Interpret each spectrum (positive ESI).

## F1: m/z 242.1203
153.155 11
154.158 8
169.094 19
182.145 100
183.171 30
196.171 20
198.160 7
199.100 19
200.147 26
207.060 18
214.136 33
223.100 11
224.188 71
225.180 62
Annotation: Ion formula probably C12H20NO2S+. This scan alone may not settle the call. Much of the strong signal is not assigned to this ion. RT = 17.7 min

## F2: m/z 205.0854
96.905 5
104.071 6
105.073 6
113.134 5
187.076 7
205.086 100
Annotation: Likely formula C12H12O3 ([M+H]+, ion C12H13O3+). RT = 17.8 min

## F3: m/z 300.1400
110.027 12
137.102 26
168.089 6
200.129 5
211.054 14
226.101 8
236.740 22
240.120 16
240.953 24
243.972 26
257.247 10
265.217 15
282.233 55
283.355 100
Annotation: Losses from the precursor: C2H4O2 to 240.120. RT = 17.8 min

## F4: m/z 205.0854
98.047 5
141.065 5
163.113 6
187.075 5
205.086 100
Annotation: Ion formula probably C12H13O3+. RT = 18.0 min

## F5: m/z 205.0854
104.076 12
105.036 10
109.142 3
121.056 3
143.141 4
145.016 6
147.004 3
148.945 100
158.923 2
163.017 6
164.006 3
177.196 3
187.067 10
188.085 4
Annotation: Ion formula probably C12H13O3+. This scan alone may not settle the call. Much of the strong signal is not assigned to this ion. RT = 18.0 min

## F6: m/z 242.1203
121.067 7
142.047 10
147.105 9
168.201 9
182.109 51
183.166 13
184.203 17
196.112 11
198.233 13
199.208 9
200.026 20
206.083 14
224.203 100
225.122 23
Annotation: Ion formula probably C12H20NO2S+. This scan alone may not settle the call. Much of the strong signal is not assigned to this ion. RT = 18.0 min

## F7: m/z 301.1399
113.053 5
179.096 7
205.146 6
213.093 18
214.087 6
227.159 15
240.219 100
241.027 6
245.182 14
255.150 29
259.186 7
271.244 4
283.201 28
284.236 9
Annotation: Composition C16H22NaO4+; not identified further. This ion alone may not settle the call. RT = 18.1 min

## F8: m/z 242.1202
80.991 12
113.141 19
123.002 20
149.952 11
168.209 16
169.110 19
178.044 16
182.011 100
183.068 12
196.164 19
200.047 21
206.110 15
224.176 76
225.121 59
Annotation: Ion formula probably C12H20NO2S+. This scan alone may not settle the call. Much of the strong signal is not assigned to this ion. RT = 18.2 min

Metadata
MS platform: LTQ Velos ETD
Sample: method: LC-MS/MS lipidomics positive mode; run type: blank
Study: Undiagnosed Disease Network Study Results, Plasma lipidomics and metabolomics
